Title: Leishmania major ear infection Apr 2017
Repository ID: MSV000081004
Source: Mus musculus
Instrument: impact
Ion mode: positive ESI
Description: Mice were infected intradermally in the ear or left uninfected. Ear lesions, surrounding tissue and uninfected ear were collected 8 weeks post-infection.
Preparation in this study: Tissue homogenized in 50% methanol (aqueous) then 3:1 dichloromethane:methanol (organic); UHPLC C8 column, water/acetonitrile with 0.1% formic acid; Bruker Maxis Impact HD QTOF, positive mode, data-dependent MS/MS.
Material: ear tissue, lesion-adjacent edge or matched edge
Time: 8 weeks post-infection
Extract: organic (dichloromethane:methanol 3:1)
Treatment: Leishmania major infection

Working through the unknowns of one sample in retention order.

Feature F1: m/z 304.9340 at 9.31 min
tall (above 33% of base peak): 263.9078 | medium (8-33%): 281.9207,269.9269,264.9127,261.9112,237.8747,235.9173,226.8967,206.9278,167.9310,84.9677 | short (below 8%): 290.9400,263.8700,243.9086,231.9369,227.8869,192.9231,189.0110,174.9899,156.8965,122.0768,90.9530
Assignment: Reads as inorganic or metal-containing ion. A better scan would help confirm this.

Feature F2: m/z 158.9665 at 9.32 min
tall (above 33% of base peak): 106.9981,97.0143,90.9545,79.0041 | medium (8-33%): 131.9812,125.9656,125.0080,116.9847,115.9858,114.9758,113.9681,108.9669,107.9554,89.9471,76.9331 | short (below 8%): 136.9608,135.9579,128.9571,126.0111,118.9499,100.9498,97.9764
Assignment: Reads as inorganic or metal-containing ion.

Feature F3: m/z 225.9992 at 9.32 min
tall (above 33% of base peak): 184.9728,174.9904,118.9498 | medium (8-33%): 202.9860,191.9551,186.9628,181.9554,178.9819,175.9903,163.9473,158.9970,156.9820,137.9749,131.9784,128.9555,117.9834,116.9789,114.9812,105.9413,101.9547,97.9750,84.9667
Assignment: Formula candidates: C9H8NO2S2+ (score 0.15, explains 30%).

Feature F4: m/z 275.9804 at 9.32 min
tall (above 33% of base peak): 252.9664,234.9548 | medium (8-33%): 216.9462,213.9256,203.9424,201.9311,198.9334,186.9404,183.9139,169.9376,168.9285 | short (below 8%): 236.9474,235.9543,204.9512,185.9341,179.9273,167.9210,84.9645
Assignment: Reads as inorganic or metal-containing ion. A better scan would help confirm this.

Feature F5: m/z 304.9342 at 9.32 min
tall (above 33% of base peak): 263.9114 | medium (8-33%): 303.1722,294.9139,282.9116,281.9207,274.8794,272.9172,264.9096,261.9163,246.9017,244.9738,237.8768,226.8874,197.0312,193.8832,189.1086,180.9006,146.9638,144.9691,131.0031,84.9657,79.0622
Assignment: Reads as inorganic or metal-containing ion. A better scan would help confirm this.

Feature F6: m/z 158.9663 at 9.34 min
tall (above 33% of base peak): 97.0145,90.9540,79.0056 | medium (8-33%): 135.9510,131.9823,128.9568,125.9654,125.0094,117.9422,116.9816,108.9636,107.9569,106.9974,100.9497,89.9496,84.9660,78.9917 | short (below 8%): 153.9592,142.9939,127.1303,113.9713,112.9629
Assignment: Reads as inorganic or metal-containing ion.

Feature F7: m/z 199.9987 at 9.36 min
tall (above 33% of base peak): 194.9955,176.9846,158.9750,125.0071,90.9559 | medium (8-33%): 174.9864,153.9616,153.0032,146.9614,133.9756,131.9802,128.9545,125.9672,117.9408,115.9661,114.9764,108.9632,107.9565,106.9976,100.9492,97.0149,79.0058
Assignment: Reads as inorganic or metal-containing ion.

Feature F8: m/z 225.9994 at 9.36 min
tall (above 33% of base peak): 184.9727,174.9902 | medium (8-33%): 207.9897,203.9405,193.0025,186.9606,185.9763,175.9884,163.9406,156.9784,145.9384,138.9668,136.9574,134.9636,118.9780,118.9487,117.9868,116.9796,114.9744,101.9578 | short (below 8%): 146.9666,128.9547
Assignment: Formula candidates: C9H8NO2S2+ (score 0.43, explains 52%).

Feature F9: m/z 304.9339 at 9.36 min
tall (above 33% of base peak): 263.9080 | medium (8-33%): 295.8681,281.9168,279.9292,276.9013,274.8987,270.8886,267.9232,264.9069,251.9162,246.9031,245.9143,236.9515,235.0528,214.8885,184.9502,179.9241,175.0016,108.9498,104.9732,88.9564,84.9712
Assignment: Reads as inorganic or metal-containing ion. A better scan would help confirm this.

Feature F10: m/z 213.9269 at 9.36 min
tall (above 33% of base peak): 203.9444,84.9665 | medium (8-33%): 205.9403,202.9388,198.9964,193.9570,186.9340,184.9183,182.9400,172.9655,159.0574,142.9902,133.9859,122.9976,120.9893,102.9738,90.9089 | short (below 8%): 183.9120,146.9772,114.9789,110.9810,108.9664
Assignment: Reads as inorganic or metal-containing ion. A better scan would help confirm this.

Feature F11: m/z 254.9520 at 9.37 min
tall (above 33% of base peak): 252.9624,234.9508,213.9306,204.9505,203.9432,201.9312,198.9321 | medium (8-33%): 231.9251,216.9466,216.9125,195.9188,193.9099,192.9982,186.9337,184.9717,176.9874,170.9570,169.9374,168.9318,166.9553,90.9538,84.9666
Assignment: Reads as inorganic or metal-containing ion. A better scan would help confirm this.

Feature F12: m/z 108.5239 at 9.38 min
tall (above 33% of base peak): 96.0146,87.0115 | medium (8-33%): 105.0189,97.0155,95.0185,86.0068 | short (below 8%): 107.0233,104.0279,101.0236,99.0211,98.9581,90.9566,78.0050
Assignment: No annotation.

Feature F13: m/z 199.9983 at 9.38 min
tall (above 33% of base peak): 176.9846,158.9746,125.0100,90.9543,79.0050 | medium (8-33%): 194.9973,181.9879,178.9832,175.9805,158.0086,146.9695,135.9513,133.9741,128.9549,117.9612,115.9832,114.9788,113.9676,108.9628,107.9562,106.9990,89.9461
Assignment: Reads as inorganic or metal-containing ion.

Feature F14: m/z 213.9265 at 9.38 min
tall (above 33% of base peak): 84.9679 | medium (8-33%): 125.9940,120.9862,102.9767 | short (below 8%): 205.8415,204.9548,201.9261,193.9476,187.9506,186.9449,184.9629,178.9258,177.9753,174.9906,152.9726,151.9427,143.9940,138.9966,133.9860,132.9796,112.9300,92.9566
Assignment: Reads as inorganic or metal-containing ion. A better scan would help confirm this.

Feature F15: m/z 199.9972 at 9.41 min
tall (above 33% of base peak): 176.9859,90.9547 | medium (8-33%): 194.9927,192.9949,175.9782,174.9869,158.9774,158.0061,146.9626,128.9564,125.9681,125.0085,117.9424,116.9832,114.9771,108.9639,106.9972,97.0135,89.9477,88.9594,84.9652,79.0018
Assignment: Reads as inorganic or metal-containing ion.

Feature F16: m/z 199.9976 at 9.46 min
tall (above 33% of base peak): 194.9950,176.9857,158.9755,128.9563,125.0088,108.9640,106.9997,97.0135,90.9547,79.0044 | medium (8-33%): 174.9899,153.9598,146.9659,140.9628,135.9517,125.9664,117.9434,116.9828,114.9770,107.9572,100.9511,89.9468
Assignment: Reads as inorganic or metal-containing ion.

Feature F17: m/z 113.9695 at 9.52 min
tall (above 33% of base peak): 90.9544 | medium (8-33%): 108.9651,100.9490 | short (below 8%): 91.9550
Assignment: Reads as inorganic or metal-containing ion. A better scan would help confirm this.

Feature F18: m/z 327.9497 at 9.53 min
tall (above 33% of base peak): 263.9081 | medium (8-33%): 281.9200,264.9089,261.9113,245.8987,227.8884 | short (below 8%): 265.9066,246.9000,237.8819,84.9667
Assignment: Reads as inorganic or metal-containing ion.

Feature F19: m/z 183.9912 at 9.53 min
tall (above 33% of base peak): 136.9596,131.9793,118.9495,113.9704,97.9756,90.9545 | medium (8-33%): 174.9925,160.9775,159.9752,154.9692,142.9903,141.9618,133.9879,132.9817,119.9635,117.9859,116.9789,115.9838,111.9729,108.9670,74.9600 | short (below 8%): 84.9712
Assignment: Reads as inorganic or metal-containing ion.

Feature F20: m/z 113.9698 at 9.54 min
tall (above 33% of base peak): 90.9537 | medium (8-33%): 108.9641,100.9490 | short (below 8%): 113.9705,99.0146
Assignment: Reads as inorganic or metal-containing ion. A better scan would help confirm this.

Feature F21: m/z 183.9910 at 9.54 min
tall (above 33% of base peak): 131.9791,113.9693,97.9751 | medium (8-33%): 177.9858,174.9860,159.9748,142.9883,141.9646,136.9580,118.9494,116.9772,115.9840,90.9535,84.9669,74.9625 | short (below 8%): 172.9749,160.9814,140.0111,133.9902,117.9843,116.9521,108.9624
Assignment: Reads as inorganic or metal-containing ion.

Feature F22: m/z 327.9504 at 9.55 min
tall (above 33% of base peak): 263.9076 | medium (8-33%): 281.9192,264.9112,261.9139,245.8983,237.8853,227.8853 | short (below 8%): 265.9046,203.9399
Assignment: Reads as inorganic or metal-containing ion.
